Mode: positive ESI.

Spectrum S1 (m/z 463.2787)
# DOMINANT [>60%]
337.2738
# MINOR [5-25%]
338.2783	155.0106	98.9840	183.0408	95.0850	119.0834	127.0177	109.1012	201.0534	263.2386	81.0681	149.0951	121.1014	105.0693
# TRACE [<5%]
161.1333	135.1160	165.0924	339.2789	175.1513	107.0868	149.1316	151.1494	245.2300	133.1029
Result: Tentatively CCCCCC=CCC=CCCCCCCCC(=O)OCC(O)COP(=O)(O)OCC or a related isomer (C23H43O7P, [M+H]+). Likely class: Glycerophospholipids. Estimated probability 0.52. Elutes at 8.5 min.
Chance of each structure for C23H43O7P [M+H]+: 0.33 CCCCCC=CCC=CCCCCCCCC(=O)OCC(O)COP(=O)(O)OCC; 0.05 CCCCCC=CCC=CCCCCCCCC(=O)OC(CO)COP(=O)(O)OCC (in silico); 0.62 none of these
Peak formulas, by exact mass: 95.0850 C7H11+; 98.9840 H4O4P+; 105.0693 C8H9+; 109.1012 C8H13+; 121.1014 C9H13+; 135.1160 C10H15+; 149.0951 C10H13O+; 155.0106 C3H8O5P+; 183.0408 C5H12O5P+; 201.0534 C12H9O3+; 337.2738 C21H37O3+ loss of C2H7O4P

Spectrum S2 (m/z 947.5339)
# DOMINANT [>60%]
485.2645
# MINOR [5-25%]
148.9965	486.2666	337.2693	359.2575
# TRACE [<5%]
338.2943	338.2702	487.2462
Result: Tentative composition C46H86NaO14P2+. Estimated probability 0.85. Elutes at 8.6 min.
Peak formulas, by exact mass: 148.9965 C2H7NaO4P+; 337.2693 C19H38NaO3+; 359.2575 C23H35O3+

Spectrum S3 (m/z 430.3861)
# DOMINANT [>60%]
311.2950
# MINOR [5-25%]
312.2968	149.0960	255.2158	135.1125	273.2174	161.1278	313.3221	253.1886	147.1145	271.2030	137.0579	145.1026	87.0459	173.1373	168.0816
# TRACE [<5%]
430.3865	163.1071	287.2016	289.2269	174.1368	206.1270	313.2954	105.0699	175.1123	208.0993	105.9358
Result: Tentative composition C25H52NO4+. Estimated probability 0.87. Elutes at 8.6 min.
Peak formulas, by exact mass: 149.0960 C10H13O+; 311.2950 C20H39O2+ loss of C5H13NO2; 430.3865 C25H52NO4+ precursor

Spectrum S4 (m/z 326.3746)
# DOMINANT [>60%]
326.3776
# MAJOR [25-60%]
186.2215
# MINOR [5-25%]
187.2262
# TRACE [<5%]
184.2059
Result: Tentatively Didecyl-dimethylammonium, CCCCCCCCCC[N+](C)(C)CCCCCCCCCC or a related isomer (C22H48N, [M]+). Likely class: Organonitrogen compounds. Estimated probability 0.64. Elutes at 8.7 min.
Chance of each structure for C22H48N [M]+: 0.64 Didecyl-dimethylammonium, CCCCCCCCCC[N+](C)(C)CCCCCCCCCC; 0.36 none of these
Peak formulas, by exact mass: 184.2059 C12H26N+ loss of C10H22; 186.2215 C12H28N+ loss of C10H20; 326.3776 C22H48N+ precursor

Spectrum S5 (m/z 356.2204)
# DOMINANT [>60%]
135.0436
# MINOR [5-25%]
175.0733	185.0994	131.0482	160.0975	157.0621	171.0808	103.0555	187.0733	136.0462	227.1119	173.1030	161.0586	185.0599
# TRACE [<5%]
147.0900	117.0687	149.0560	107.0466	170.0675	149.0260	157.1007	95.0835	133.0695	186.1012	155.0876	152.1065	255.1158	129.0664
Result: Tentative composition C22H30NO3+. Likely class: Benzodioxoles. Estimated probability 0.79. Elutes at 8.7 min.
Peak formulas, by exact mass: 117.0687 C9H9+; 131.0482 C9H7O+; 135.0436 C8H7O2+; 157.1007 C12H13+ loss of C10H17NO3; 161.0586 C10H9O2+ loss of C12H21NO; 171.0808 C12H11O+ loss of C10H19NO2; 185.0599 C12H9O2+ loss of C10H21NO

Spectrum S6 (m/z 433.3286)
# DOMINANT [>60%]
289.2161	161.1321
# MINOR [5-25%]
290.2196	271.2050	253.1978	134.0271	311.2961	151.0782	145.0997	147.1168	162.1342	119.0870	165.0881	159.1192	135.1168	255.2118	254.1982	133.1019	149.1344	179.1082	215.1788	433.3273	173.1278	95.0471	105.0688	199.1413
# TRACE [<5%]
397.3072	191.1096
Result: Fragments with one fitting formula: 161.1321 C12H17+, 147.1168 C11H15+, 135.1168 C10H15+. Formula candidates: C27H45O4+ (42% of fragment height). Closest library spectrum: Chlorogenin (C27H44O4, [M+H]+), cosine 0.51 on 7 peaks; too weak to name it. Elutes at 8.7 min.

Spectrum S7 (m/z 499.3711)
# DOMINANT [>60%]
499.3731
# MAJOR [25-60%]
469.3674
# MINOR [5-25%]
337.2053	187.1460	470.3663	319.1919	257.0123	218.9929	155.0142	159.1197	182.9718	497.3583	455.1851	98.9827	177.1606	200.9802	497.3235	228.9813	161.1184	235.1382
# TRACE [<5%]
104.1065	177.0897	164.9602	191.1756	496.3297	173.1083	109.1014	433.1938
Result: Fragments with one fitting formula: 109.1014 C8H13+, 104.1065 C5H14NO+. Elutes at 8.8 min.

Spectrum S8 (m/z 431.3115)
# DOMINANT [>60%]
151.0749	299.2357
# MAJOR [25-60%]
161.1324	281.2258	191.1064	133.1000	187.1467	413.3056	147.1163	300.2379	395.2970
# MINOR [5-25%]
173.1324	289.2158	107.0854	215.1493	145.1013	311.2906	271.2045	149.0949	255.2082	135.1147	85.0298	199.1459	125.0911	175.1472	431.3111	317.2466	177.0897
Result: [M+H]+ of C27H42O4; probably Hecogenin, CC1CCC2(OC1)OC1CC3C4CCC5CC(O)CCC5(C)C4CC(=O)C3(C)C1C2C or a near isomer. Likely class: Prenol lipids. Estimated probability 0.76. Elutes at 8.8 min.
Chance of each structure for C27H42O4 [M+H]+: 0.14 Hecogenin, CC1CCC2(OC1)OC1CC3C4CCC5CC(O)CCC5(C)C4CC(=O)C3(C)C1C2C; 0.03 CC1CCC2(OC1)OC1C(O)C3C4CCC5CCCCC5(C)C4CC(=O)C3(C)C1C2C; 0.83 none of these
Peak formulas, by exact mass: 107.0854 C8H11+; 133.1000 C10H13+; 145.1013 C11H13+; 147.1163 C11H15+; 149.0949 C10H13O+; 151.0749 C9H11O2+; 161.1324 C12H17+; 173.1324 C13H17+; 175.1472 C13H19+; 177.0897 C11H13O2+; 191.1064 C12H15O2+; 271.2045 C19H27O+ loss of C8H16O3; 281.2258 C21H29+ loss of C6H14O4; 289.2158 C19H29O2+ loss of C8H14O2; 299.2357 C21H31O+ loss of C6H12O3; 317.2466 C21H33O2+ loss of C6H10O2; 413.3056 C27H41O3+ loss of H2O; 431.3111 C27H43O4+ precursor

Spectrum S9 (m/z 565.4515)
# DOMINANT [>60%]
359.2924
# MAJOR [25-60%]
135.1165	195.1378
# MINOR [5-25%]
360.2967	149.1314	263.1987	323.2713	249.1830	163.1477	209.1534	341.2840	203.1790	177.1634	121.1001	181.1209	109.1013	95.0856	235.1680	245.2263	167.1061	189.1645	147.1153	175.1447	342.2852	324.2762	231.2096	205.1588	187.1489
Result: Fragments with one fitting formula: 163.1477 C12H19+, 149.1314 C11H17+, 135.1165 C10H15+, 109.1013 C8H13+, 95.0856 C7H11+. Elutes at 8.9 min.

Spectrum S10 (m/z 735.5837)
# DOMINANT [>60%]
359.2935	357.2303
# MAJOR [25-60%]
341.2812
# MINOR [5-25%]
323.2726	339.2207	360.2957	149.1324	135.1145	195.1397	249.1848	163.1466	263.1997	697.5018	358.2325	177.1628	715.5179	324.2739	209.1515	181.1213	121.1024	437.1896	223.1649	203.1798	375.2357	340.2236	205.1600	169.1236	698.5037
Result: Tentative composition C48H79O5+. This scan alone may not settle the call. Elutes at 8.9 min.

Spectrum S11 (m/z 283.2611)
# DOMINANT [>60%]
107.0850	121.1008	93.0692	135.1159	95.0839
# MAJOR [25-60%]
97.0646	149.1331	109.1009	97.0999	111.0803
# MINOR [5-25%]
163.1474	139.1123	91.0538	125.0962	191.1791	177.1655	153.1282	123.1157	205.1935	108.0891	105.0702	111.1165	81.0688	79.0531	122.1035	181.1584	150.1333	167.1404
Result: Ion C18H35O2+, likely [M+H]+ of C18H34O2; structure open. Likely class: Fatty Acyls. Estimated probability 0.87. Elutes at 8.9 min.
Peak formulas, by exact mass: 79.0531 C6H7+; 81.0688 C6H9+; 91.0538 C7H7+ loss of C11H28O2; 93.0692 C7H9+ loss of C11H26O2; 97.0646 C6H9O+ loss of C12H26O; 105.0702 C8H9+ loss of C10H26O2; 107.0850 C8H11+ loss of C10H24O2; 109.1009 C8H13+ loss of C10H22O2; 111.0803 C7H11O+ loss of C11H24O; 111.1165 C8H15+ loss of C10H20O2; 121.1008 C9H13+ loss of C9H22O2; 123.1157 C9H15+ loss of C9H20O2; 125.0962 C8H13O+ loss of C10H22O; 135.1159 C10H15+ loss of C8H20O2; 139.1123 C9H15O+ loss of C9H20O; 149.1331 C11H17+ loss of C7H18O2; 181.1584 C12H21O+ loss of C6H14O

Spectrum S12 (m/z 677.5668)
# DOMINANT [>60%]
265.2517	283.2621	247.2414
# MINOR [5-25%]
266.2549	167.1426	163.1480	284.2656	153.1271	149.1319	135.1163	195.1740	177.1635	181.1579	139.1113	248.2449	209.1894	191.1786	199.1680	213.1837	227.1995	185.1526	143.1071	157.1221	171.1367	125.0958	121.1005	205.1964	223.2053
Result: Formula candidates: C42H77O6+ (87% of fragment height). The first would be C42H76O6 as [M+H]+. If C42H77O6+: peaks explained: 283.2621 C18H35O2+, 265.2517 C18H33O+, 247.2414 C18H31+, 227.1995 C14H27O2+, 223.2053 C15H27O+, 213.1837 C13H25O2+, 209.1894 C14H25O+, 199.1680 C12H23O2+, 195.1740 C13H23O+, 191.1786 C14H23+, 185.1526 C11H21O2+, 181.1579 C12H21O+, 177.1635 C13H21+, 171.1367 C10H19O2+, 167.1426 C11H19O+, 163.1480 C12H19+, 157.1221 C9H17O2+, 153.1271 C10H17O+, 149.1319 C11H17+, 143.1071 C8H15O2+, 139.1113 C9H15O+, 135.1163 C10H15+, 125.0958 C8H13O+, 121.1005 C9H13+. Elutes at 8.9 min.

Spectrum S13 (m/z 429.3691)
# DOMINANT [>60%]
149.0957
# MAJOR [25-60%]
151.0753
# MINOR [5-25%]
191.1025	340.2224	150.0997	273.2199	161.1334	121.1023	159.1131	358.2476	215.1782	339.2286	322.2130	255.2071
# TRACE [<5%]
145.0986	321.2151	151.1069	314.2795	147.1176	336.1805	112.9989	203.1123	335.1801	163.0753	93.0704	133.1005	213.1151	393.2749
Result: Tentative composition C29H49O2+. Estimated probability 0.84. Elutes at 9.0 min.
Peak formulas, by exact mass: 149.0957 C10H13O+; 151.0753 C9H11O2+; 215.1782 C16H23+; 273.2199 C19H29O+ loss of C10H20O

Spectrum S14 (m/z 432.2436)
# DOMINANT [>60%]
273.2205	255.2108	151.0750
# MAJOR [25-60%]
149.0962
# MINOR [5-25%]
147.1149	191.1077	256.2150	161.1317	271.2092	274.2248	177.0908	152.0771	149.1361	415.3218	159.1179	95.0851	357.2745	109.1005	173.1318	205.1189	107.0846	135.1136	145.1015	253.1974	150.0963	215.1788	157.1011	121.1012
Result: Fragments with one fitting formula: 173.1318 C13H17+, 161.1317 C12H17+, 157.1011 C12H13+, 149.0962 C10H13O+, 145.1015 C11H13+, 121.1012 C9H13+, 109.1005 C8H13+, 107.0846 C8H11+, 95.0851 C7H11+. Elutes at 9.0 min.

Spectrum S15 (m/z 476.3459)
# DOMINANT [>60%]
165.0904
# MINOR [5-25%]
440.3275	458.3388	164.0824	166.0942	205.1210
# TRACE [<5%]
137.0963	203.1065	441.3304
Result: Losses from the precursor: H2O to 458.3388, 2 H2O to 440.3275. Formula candidates: C27H46N3O4+ (86% of fragment height). Elutes at 9.1 min.

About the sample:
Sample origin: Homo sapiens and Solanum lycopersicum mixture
Instrument: maXis
Sample metadata: extract: 70/30 methanol/water, SPE Oasis HLB; material: mixture of human serum (NIST SRM 1950), human fecal extracts and tomato seedling extract; serum percent: 0
Dataset: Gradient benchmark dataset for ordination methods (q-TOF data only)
Keywords: Non targeted LC-MS/MS, metabolomics, Benchmarking dataset, Gradient benchmarking dataset, Pyramid benchmarking dataset
